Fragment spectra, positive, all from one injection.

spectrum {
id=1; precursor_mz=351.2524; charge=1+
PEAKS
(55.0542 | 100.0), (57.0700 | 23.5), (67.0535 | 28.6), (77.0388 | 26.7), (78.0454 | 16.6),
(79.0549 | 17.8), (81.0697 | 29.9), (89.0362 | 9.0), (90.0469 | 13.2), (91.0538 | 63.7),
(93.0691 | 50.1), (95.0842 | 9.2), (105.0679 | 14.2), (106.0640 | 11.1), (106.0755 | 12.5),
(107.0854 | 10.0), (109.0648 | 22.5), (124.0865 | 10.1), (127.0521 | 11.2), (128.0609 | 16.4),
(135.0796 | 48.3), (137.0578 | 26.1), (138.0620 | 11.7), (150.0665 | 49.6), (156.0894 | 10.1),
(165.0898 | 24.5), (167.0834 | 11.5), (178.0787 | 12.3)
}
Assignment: Ion C21H35O4+, likely [M+H]+ of C21H34O4; structure open. (p = 0.83). Observed at 4.0 min.
Peaks: 55.0542 = C4H7+ | 57.0700 = C4H9+ | 67.0535 = C5H7+ | 77.0388 = C6H5+ | 78.0454 = C6H6+• | 79.0549 = C6H7+ | 81.0697 = C6H9+ | 90.0469 = C7H6+• | 91.0538 = C7H7+ | 93.0691 = C7H9+ | 107.0854 = C8H11+ | 109.0648 = C7H9O+ | 128.0609 = C10H8+• | 135.0796 = C9H11O+ | 150.0665 = C9H10O2+• | 165.0898 = C10H13O2+

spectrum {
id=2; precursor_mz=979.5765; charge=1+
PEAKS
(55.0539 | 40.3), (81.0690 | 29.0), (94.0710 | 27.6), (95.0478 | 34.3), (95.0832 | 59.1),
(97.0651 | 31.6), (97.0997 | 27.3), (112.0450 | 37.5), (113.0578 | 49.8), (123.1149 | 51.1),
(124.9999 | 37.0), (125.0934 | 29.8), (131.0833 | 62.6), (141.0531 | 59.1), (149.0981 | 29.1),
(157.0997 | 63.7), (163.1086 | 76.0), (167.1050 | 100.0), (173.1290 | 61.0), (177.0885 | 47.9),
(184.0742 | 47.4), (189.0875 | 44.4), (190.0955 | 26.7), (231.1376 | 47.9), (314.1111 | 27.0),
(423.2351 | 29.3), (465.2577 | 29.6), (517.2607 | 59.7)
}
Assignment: Small ions: 157.0997 C12H13+, 97.0651 C6H9O+, 81.0690 C6H9+, 55.0539 C4H7+. No formula scored well. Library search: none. Observed at 4.4 min.

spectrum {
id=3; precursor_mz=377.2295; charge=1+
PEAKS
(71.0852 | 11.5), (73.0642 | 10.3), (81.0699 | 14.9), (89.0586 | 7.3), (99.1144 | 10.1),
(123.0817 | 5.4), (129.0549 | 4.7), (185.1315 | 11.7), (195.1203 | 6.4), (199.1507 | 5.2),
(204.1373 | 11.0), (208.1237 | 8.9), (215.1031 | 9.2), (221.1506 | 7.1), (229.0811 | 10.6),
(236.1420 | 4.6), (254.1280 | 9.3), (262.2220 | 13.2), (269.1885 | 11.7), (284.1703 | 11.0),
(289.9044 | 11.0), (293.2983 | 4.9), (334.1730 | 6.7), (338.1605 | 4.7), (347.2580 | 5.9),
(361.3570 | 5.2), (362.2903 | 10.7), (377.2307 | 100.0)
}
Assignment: Ion formula probably C20H34NaO5+. A better scan would help confirm this. Observed at 5.1 min.

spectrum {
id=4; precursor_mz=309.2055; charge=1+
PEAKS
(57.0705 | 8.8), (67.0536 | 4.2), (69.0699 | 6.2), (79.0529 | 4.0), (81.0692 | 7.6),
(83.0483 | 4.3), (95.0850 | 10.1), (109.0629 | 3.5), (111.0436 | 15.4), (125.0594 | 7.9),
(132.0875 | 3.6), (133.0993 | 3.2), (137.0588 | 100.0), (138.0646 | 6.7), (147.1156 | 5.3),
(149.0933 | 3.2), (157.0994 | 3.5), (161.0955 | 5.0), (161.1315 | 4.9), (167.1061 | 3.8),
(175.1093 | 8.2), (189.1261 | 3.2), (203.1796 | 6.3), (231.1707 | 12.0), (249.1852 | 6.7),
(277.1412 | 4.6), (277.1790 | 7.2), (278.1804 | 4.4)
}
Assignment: Ion C18H29O4+, likely [M+H]+ of C18H28O4; structure open. (p = 0.74). Observed at 4.3 min.
Peaks: 57.0705 = C4H9+ | 67.0536 = C5H7+ | 69.0699 = C5H9+ | 81.0692 = C6H9+ | 83.0483 = C5H7O+ | 95.0850 = C7H11+ | 111.0436 = C6H7O2+ | 125.0594 = C7H9O2+ | 137.0588 = C8H9O2+ | 147.1156 = C11H15+ | 161.0955 = C11H13O+ | 161.1315 = C12H17+ | 203.1796 = C15H23+ | 249.1852 = C16H25O2+ loss of C2H4O2 | 277.1790 = C17H25O3+ loss of CH4O

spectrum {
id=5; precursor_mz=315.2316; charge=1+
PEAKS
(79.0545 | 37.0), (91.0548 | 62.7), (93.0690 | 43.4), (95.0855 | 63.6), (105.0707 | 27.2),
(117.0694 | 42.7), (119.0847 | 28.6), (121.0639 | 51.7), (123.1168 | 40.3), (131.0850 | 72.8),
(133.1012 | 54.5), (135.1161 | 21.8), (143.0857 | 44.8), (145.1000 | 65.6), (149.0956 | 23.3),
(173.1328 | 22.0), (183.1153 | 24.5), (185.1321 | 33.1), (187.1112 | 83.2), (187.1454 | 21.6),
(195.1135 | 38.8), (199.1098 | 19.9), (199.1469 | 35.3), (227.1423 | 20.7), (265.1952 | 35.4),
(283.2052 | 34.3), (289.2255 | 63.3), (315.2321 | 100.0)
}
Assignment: Neutral losses: CH4O to 283.2052. Small ions: 173.1328 C13H17+, 149.0956 C10H13O+, 145.1000 C11H13+, 143.0857 C11H11+, 135.1161 C10H15+, 133.1012 C10H13+, 131.0850 C10H11+, 123.1168 C9H15+, 119.0847 C9H11+, 117.0694 C9H9+, 95.0855 C7H11+, 93.0690 C7H9+, 79.0545 C6H7+. No formula scored well. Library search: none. Observed at 4.4 min.

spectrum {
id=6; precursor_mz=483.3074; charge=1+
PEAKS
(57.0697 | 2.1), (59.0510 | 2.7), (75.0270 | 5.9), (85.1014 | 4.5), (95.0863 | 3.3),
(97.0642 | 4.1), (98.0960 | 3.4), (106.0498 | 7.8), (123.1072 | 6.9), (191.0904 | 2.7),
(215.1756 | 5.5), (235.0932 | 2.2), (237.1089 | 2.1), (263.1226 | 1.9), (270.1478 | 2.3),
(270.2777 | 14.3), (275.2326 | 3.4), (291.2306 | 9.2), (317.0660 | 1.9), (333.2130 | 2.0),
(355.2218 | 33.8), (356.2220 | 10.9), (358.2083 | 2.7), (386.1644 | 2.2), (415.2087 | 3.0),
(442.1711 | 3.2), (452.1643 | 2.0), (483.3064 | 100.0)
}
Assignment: Small ions: 106.0498 C3H8NO3+, 98.0960 C6H12N+, 85.1014 C6H13+, 57.0697 C4H9+. Ranked ion formulas (unconfirmed): C25H43N2O7+ 0.09. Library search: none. Observed at 4.0 min.

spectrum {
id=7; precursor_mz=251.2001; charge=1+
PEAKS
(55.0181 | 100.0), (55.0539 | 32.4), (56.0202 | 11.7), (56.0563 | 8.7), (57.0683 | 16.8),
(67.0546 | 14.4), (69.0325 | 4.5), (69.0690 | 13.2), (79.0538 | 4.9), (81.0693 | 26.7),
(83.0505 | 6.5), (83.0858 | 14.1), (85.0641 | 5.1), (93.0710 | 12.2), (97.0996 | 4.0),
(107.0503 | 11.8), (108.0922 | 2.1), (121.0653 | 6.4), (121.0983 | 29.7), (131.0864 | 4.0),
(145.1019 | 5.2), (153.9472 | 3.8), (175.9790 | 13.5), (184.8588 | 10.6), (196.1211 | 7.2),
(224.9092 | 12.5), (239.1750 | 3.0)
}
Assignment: Ion C16H27O2+, likely [M+H]+ of C16H26O2; structure open. (p = 0.77). Observed at 5.0 min.
Peaks: 55.0181 = C3H3O+ | 55.0539 = C4H7+ | 67.0546 = C5H7+ | 69.0325 = C4H5O+ | 69.0690 = C5H9+ | 79.0538 = C6H7+ | 81.0693 = C6H9+ | 83.0858 = C6H11+ | 85.0641 = C5H9O+ | 121.0653 = C8H9O+
Chance of each structure for C16H26O2 [M+H]+: 3E,8Z,11Z-Tetradecatrienyl acetate, CCC=CCC=CCCCC=CCCOC(C)=O, p=0.14 | not listed, p=0.86

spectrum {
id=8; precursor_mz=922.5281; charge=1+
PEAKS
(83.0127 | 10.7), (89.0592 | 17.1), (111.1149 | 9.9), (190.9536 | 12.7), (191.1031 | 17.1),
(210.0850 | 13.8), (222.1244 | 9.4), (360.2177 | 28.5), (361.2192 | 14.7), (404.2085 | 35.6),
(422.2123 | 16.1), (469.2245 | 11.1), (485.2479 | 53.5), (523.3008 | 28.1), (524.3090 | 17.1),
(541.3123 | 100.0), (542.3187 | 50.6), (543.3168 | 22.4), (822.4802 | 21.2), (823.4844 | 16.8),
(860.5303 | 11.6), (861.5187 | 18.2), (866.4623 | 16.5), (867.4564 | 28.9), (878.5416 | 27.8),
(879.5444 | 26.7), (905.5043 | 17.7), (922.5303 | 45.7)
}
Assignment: Neutral losses: C4H8 to 866.4623. Small ions: 89.0592 C4H9O2+, 83.0127 C4H3O2+. No formula scored well. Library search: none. Observed at 5.1 min.

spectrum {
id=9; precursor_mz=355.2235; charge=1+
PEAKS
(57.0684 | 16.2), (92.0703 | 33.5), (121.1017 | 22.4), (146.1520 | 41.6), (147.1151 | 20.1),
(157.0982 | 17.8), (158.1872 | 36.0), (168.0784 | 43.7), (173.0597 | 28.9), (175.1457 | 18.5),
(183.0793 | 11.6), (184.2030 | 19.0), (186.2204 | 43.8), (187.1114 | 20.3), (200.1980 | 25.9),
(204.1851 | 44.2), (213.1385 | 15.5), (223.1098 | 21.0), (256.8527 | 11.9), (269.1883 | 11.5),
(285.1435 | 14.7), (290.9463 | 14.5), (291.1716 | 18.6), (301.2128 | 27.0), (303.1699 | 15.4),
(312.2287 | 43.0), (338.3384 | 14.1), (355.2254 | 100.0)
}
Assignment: Small ions: 92.0703 C3H10NO2+. No formula scored well. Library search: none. Observed at 4.7 min.

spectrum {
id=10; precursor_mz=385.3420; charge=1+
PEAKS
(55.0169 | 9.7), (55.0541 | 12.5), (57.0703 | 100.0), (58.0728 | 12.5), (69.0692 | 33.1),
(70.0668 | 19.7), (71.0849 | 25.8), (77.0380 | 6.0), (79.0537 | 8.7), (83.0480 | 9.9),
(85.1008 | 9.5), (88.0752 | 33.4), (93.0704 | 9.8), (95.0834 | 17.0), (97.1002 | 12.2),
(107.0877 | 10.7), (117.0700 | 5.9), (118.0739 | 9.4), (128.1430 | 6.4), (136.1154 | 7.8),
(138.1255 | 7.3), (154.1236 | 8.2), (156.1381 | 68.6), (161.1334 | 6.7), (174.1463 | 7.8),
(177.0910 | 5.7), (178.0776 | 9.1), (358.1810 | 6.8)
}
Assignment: Ion formula probably C22H45N2O3+. A better scan would help confirm this. (p = 0.82). Observed at 5.0 min.
Peaks: 55.0169 = C3H3O+ | 55.0541 = C4H7+ | 57.0703 = C4H9+ | 69.0692 = C5H9+ | 71.0849 = C5H11+ | 77.0380 = C6H5+ | 79.0537 = C6H7+ | 83.0480 = C5H7O+ | 85.1008 = C6H13+ | 88.0752 = C4H10NO+ | 93.0704 = C7H9+ | 97.1002 = C7H13+ | 117.0700 = C9H9+ | 128.1430 = C8H18N+ | 156.1381 = C9H18NO+ | 177.0910 = C11H13O2+

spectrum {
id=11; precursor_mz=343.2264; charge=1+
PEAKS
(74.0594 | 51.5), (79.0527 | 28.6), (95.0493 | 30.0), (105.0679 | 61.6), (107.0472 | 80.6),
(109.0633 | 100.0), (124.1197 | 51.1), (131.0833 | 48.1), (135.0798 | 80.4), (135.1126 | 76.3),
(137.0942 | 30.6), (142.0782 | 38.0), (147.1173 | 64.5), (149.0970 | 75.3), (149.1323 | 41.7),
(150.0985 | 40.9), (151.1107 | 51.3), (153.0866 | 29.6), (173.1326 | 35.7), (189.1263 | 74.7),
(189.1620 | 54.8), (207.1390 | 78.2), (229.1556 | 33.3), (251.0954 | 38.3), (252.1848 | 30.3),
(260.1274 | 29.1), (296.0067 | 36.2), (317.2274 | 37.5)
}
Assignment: Ion formula probably C22H31O3+. Some main peaks are unassigned, so the spectrum may be mixed. Observed at 4.5 min.

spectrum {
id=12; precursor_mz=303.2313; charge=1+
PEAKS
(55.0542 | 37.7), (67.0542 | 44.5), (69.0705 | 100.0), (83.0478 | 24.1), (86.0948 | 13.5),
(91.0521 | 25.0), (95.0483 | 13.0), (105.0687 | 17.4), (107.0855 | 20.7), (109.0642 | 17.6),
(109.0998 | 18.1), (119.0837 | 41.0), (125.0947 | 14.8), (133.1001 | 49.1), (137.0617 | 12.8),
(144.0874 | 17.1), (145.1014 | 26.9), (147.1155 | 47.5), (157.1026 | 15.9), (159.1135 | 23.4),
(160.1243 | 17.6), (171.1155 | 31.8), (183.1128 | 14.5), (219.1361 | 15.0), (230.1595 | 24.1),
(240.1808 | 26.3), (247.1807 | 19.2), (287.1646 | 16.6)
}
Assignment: Small ions: 171.1155 C13H15+, 147.1155 C11H15+, 145.1014 C11H13+, 133.1001 C10H13+, 107.0855 C8H11+, 105.0687 C8H9+, 69.0705 C5H9+, 67.0542 C5H7+, 55.0542 C4H7+. No formula scored well. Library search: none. Observed at 4.7 min.

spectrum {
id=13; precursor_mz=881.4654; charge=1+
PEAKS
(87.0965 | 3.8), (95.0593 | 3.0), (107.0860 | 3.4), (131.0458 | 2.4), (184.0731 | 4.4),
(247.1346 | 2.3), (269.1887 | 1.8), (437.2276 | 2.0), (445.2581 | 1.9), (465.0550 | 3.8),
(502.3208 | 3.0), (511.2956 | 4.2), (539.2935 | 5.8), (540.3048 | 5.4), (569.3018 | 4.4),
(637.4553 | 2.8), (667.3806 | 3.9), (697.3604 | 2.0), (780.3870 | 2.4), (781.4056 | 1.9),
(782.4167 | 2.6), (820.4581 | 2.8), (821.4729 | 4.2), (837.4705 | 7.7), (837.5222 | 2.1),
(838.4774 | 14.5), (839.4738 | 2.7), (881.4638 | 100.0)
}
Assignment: Neutral losses: CO2 to 837.4705. Small ions: 107.0860 C8H11+, 95.0593 C5H7N2+. No formula scored well. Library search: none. Observed at 4.2 min.

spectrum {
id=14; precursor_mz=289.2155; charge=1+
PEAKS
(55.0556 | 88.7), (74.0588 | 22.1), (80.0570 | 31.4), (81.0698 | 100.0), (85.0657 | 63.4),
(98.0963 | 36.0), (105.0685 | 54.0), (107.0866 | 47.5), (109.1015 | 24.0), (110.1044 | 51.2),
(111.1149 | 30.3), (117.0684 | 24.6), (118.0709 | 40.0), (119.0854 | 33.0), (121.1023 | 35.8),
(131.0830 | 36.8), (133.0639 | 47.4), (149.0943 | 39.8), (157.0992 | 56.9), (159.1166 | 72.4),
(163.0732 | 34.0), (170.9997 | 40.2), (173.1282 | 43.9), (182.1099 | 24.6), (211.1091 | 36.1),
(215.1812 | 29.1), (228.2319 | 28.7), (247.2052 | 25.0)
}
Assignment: Ion formula C19H29O2+; adduct and structure open. Observed at 4.0 min.

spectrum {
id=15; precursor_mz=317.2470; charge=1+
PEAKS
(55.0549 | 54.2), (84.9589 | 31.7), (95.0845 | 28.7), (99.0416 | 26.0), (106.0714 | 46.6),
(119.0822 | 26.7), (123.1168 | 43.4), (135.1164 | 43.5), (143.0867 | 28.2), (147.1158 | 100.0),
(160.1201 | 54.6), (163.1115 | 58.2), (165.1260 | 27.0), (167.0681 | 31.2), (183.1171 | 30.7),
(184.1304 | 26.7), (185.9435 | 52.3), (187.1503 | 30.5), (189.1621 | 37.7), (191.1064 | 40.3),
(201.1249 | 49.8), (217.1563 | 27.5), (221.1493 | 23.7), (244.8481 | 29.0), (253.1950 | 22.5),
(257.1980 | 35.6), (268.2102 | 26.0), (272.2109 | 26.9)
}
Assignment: Ion formula C21H33O2+; adduct and structure open. Some main peaks are unassigned, so the spectrum may be mixed. Observed at 5.1 min.

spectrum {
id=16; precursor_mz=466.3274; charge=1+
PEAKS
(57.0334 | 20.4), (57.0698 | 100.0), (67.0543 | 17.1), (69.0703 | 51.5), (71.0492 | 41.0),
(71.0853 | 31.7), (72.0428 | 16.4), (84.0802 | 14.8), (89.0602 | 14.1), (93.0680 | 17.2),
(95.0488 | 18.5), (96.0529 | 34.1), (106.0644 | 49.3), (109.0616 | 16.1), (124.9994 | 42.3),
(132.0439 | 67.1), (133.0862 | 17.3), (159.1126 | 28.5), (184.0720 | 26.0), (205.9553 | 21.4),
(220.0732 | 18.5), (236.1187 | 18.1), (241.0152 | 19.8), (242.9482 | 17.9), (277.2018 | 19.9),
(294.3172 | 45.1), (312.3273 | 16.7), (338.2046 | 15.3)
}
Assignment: Ion C23H49NO6P+, likely [M+H]+ of C23H48NO6P; structure open. A better scan would help confirm this. (p = 0.76). Observed at 4.6 min.
Peaks: 57.0334 = C3H5O+ | 57.0698 = C4H9+ | 67.0543 = C5H7+ | 69.0703 = C5H9+ | 71.0492 = C4H7O+ | 71.0853 = C5H11+ | 84.0802 = C5H10N+ | 95.0488 = C6H7O+ | 106.0644 = C7H8N+ | 124.9994 = C2H6O4P+ | 132.0439 = C8H6NO+ | 184.0720 = C5H15NO4P+ | 220.0732 = C8H15NO4P+

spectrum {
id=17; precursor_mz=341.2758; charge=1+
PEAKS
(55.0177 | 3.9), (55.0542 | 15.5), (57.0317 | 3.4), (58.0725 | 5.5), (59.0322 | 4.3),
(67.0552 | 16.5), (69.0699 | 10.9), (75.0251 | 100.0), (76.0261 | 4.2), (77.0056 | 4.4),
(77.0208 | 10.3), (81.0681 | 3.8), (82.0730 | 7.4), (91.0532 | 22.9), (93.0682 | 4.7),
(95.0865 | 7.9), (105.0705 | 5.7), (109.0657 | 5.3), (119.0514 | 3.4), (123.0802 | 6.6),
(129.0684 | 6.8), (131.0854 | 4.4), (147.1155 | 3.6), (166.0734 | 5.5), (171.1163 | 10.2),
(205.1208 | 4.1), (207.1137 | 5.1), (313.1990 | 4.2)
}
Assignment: Small ions: 123.0802 C8H11O+, 91.0532 C7H7+, 69.0699 C5H9+, 55.0542 C4H7+. No formula scored well. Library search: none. Observed at 4.9 min.

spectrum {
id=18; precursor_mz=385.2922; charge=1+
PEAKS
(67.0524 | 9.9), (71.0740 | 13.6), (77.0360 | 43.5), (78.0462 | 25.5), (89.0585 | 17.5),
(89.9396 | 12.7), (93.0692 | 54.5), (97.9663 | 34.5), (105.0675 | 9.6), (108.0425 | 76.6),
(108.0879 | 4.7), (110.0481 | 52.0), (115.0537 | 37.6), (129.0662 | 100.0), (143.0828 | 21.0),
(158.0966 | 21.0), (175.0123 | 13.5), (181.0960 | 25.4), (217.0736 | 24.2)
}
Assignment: Ion formula probably C20H42NaO5+. Another ion of the same compound would help confirm this. Observed at 4.4 min.

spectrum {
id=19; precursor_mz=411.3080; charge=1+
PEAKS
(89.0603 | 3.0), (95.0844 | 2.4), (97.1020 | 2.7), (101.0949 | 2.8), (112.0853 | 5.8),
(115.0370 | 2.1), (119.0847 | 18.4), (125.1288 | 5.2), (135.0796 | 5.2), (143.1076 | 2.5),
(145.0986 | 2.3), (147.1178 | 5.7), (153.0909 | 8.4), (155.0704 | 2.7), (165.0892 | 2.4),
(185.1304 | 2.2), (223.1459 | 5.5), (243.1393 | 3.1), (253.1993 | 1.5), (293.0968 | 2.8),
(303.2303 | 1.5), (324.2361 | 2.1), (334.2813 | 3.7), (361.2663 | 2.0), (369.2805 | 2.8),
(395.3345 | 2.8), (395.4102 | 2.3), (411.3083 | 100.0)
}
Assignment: Small ions: 155.0704 C8H11O3+, 119.0847 C9H11+, 95.0844 C7H11+, 89.0603 C4H9O2+. No formula scored well. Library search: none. Observed at 4.9 min.

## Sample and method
Sample origin: Tunicata
Acquired on: 6545 Q-TOF LC/MS
Preparation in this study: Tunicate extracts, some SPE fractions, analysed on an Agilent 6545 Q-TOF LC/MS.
Method: Agilent 6545 Q-TOF LC/MS
Material: tunicate
Dataset: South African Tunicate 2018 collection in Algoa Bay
Keywords: tunicate, Didemnum, lissoclinum, Proteobacteria, Natural Product, South African
MassIVE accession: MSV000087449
